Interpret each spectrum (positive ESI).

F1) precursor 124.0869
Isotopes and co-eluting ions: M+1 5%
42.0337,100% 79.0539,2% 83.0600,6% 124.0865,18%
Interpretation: Likely formula C6H9N3 ([M+H]+, ion C6H10N3+). Estimated probability 0.77. RT 11.6 min. CE 35.
Peak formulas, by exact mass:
124.0865 C6H10N3+ (precursor)
83.0600 C4H7N2+ (loss of C2H3N)
42.0337 C2H4N+ (loss of C4H6N2)
Ranked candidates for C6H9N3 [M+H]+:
3,3'-Iminobispropanenitrile, N#CCCNCCC#N: 27%
2-amino-4,6-dimethylpyrimidine, Cc1cc(C)nc(N)n1: 5%
something else: 68%

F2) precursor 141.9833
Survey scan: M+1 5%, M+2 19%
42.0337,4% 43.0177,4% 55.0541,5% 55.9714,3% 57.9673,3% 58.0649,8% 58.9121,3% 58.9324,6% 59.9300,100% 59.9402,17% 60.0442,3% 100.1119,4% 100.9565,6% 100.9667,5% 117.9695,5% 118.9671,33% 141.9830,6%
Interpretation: Reads as inorganic or metal-containing ion. Estimated probability 0.80. RT 11.6 min. CE 35.

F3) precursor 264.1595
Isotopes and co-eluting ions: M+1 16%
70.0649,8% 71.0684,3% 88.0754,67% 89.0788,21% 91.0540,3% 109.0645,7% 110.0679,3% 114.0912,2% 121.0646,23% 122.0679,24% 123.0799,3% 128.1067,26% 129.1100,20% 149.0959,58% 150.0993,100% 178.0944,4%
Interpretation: Likely formula C15H21NO3 ([M+H]+, ion C15H22NO3+). Estimated probability 0.96. RT 11.6 min. CE 35.
Peak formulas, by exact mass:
149.0959 C10H13O+
128.1067 C7H14NO+
121.0646 C8H9O+
109.0645 C7H9O+
88.0754 C4H10NO+
70.0649 C4H8N+
Ranked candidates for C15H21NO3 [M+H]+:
1-(4-methoxyphenyl)-2-methyl-2-morpholin-4-ylpropan-1-one, COc1ccc(C(=O)C(C)(C)N2CCOCC2)cc1: 27%
1-(3-methoxyphenyl)-2-methyl-2-morpholin-4-ylpropan-1-one, COc1cccc(C(=O)C(C)(C)N2CCOCC2)c1: 5%
2-(4-methoxyphenyl)-2-methyl-1-morpholin-4-ylpropan-1-one, COc1ccc(C(C)(C)C(=O)N2CCOCC2)cc1: 4%
something else: 64%

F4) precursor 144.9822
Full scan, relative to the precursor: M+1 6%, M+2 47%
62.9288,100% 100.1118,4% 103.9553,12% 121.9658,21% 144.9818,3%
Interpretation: Reads as inorganic or metal-containing ion. Estimated probability 0.80. RT 11.6 min. CE 35.

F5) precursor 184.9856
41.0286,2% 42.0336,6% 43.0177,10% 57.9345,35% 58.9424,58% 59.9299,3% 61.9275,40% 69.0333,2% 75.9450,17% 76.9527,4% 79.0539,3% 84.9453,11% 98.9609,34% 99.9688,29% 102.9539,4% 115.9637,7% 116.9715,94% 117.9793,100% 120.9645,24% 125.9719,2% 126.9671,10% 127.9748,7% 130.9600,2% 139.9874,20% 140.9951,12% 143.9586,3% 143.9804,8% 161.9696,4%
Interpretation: Reads as inorganic or metal-containing ion. Estimated probability 0.80. RT 11.6 min. CE 35.

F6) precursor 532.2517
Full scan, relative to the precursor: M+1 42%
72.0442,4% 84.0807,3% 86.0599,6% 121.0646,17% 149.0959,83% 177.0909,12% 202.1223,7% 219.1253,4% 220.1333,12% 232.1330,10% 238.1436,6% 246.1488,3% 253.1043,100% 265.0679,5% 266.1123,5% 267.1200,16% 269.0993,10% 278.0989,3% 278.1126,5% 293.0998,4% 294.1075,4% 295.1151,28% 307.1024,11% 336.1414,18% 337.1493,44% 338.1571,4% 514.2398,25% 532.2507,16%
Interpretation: Ranked ion formulas (unconfirmed): C26H39NNaO9+, score 0.87. If right, neutral C26H39NO9, [M+Na]+. Under C26H39NNaO9+: fragment formulas: 514.2398 C26H37NNaO8+, 338.1571 C15H25NNaO6+, 337.1493 C14H25O9+, 336.1414 C15H23NNaO6+, 307.1024 C12H19O9+, 295.1151 C13H20NaO6+, 269.0993 C11H18NaO6+, 267.1200 C12H20NaO5+, 265.0679 C11H14NaO6+, 253.1043 C11H18NaO5+, 238.1436 C13H20NO3+, 232.1330 C14H18NO2+, 220.1333 C13H18NO2+, 202.1223 C13H16NO+, 177.0909 C11H13O2+, 149.0959 C10H13O+, 121.0646 C8H9O+, 86.0599 C4H8NO+. Precursor loses H2O to 514.2398. RT 11.6 min. CE 35.

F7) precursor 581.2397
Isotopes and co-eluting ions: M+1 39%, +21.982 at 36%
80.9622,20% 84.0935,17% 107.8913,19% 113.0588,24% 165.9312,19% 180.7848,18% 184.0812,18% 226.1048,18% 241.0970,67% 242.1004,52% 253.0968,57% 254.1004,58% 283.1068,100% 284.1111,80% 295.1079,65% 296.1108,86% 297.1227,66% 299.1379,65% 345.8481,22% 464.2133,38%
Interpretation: Best ion formula, uncertain: C33H33N4O6+. A better scan would help confirm this. Estimated probability 0.73. RT 11.6 min. CE 35.
Peak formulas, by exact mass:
299.1379 C17H19N2O3+
297.1227 C17H17N2O3+
296.1108 C12H16N4O5+•
283.1068 C16H15N2O3+
254.1004 C10H14N4O4+•
253.0968 C15H13N2O2+
242.1004 C9H14N4O4+•
241.0970 C14H13N2O2+
226.1048 C9H14N4O3+•
184.0812 C5H14NO6+
113.0588 C6H9O2+

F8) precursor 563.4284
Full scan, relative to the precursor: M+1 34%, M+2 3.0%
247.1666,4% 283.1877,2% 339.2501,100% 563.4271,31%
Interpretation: Best ion formula, uncertain: C32H60NaO6+. Estimated probability 0.60. RT 11.6 min. CE 35.
Peak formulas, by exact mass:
563.4271 C32H60NaO6+ (precursor)
339.2501 C18H36NaO4+
247.1666 C14H24NaO2+

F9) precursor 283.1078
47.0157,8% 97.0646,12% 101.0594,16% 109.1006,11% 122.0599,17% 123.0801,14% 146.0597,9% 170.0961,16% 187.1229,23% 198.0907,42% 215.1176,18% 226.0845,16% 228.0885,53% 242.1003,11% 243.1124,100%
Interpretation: Ion formula C16H15N2O3+; adduct and structure open. A better scan would help confirm this. Estimated probability 0.97. RT 11.6 min. CE 35.
Peak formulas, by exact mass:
228.0885 C13H12N2O2+•
198.0907 C13H12NO+ (loss of C3H3NO2)
170.0961 C12H12N+
146.0597 C9H8NO+
123.0801 C8H11O+
122.0599 C7H8NO+
101.0594 C5H9O2+
97.0646 C6H9O+

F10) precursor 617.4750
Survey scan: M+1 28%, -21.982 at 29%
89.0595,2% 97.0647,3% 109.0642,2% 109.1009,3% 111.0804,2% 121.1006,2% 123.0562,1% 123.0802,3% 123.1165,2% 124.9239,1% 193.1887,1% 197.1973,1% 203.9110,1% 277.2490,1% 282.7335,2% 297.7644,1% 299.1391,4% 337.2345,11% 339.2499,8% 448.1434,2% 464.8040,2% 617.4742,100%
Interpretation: Likely formula C36H66O6 ([M+Na]+, ion C36H66NaO6+). This ion alone may not settle the call. Estimated probability 0.73. RT 11.6 min. CE 35.
Peak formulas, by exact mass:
617.4742 C36H66NaO6+ (precursor)
339.2499 C18H36NaO4+
337.2345 C18H34NaO4+
277.2490 C17H34NaO+
123.1165 C9H15+
123.0802 C8H11O+
121.1006 C9H13+
111.0804 C7H11O+
109.1009 C8H13+
109.0642 C7H9O+
97.0647 C6H9O+

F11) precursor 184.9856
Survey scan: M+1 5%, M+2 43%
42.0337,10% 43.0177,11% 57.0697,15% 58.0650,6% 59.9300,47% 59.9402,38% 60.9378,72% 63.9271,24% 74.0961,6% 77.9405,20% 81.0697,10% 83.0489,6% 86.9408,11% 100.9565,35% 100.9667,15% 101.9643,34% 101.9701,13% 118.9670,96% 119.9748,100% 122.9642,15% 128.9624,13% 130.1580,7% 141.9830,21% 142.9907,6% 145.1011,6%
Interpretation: Reads as inorganic or metal-containing ion. Estimated probability 0.80. RT 11.6 min. CE 35.

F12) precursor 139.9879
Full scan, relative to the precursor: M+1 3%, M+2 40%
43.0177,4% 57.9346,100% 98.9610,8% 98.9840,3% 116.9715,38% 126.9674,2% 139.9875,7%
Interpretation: Reads as inorganic or metal-containing ion. Estimated probability 0.80. RT 11.6 min. CE 35.

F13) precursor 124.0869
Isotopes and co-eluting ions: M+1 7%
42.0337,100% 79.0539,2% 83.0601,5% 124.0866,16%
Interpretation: Likely formula C6H9N3 ([M+H]+, ion C6H10N3+). Estimated probability 0.88. RT 11.6 min. CE 35.
Peak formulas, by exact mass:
124.0866 C6H10N3+ (precursor)
83.0601 C4H7N2+ (loss of C2H3N)
42.0337 C2H4N+ (loss of C4H6N2)
Ranked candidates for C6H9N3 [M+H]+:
3,3'-Iminobispropanenitrile, N#CCCNCCC#N: 38%
something else: 62%

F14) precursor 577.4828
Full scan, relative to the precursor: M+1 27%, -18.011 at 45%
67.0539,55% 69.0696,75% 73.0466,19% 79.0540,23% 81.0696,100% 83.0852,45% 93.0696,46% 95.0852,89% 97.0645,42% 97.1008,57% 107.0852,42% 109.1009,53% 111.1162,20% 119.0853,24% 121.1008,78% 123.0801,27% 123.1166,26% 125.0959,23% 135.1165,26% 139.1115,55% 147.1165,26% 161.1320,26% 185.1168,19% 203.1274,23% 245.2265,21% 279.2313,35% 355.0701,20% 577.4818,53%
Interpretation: Tentatively the lipid FA 36:3;O4 (C36H66O6, [M+H-H2O]+). Estimated probability 0.65. RT 11.6 min. CE 35.
Peak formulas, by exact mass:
577.4818 C36H65O5+ (precursor)
279.2313 C18H31O2+
245.2265 C18H29+
203.1274 C10H19O4+
185.1168 C10H17O3+
161.1320 C12H17+
147.1165 C11H15+
139.1115 C9H15O+
135.1165 C10H15+
125.0959 C8H13O+
123.1166 C9H15+
123.0801 C8H11O+
121.1008 C9H13+
119.0853 C9H11+
111.1162 C8H15+
109.1009 C8H13+
107.0852 C8H11+
97.1008 C7H13+
97.0645 C6H9O+
95.0852 C7H11+
93.0696 C7H9+
83.0852 C6H11+
81.0696 C6H9+
79.0540 C6H7+
69.0696 C5H9+
67.0539 C5H7+

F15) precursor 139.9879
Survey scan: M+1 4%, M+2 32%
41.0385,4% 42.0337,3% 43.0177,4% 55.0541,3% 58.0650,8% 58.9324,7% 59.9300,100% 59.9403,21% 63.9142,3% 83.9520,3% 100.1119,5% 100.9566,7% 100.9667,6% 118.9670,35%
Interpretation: Reads as inorganic or metal-containing ion. Estimated probability 0.80. RT 11.6 min. CE 35.

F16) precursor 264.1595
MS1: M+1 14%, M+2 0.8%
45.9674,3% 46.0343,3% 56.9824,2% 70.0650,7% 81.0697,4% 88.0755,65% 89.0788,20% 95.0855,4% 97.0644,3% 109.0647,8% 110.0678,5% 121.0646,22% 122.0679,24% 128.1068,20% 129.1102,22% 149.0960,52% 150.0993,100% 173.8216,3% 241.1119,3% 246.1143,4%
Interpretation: Likely formula C15H21NO3 ([M+H]+, ion C15H22NO3+). Some main peaks are unassigned, so the spectrum may be mixed. RT 11.6 min. CE 35.

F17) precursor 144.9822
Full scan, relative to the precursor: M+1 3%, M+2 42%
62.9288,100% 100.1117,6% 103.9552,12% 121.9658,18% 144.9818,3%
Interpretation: Reads as inorganic or metal-containing ion. Estimated probability 0.80. RT 11.7 min. CE 35.

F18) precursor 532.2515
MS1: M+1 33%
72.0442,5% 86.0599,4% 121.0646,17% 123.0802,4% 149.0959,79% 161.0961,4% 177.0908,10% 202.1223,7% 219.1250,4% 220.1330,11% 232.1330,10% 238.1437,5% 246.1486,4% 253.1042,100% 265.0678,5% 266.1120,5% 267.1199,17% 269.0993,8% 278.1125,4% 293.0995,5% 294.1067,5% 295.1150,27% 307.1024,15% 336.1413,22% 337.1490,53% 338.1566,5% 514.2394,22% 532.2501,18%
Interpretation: Ranked ion formulas (unconfirmed): C26H39NNaO9+, score 0.83. If right, neutral C26H39NO9, [M+Na]+. Under C26H39NNaO9+: main product ions: 514.2394 C26H37NNaO8+, 338.1566 C15H25NNaO6+, 337.1490 C14H25O9+, 336.1413 C15H23NNaO6+, 307.1024 C12H19O9+, 295.1150 C13H20NaO6+, 293.0995 C13H18NaO6+, 269.0993 C11H18NaO6+, 267.1199 C12H20NaO5+, 265.0678 C11H14NaO6+, 253.1042 C11H18NaO5+, 238.1437 C13H20NO3+, 232.1330 C14H18NO2+, 220.1330 C13H18NO2+, 202.1223 C13H16NO+, 177.0908 C11H13O2+, 149.0959 C10H13O+, 121.0646 C8H9O+, 86.0599 C4H8NO+, 72.0442 C3H6NO+. Precursor loses H2O to 514.2394. RT 11.7 min. CE 35.

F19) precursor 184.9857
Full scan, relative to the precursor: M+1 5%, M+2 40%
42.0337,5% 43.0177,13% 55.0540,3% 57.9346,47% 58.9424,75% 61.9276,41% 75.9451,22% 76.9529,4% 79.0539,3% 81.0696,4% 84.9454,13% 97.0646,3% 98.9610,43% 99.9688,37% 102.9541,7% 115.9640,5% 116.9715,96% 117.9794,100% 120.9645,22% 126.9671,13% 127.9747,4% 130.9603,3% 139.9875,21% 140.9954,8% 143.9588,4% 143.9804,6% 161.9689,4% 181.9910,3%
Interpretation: Reads as inorganic or metal-containing ion. Estimated probability 0.80. RT 11.7 min. CE 35.

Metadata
Organism or sample type: Homo sapiens
Mass spectrometer: Thermo Orbitrap Fusion Lumos Tribrid
Method: reversed-phase positive
Clinical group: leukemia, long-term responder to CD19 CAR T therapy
Time: day 28 after CAR T infusion
Material: bone marrow serum
Treatment: CD19 CAR T cell therapy
This injection: outcome: Long-term responders
Data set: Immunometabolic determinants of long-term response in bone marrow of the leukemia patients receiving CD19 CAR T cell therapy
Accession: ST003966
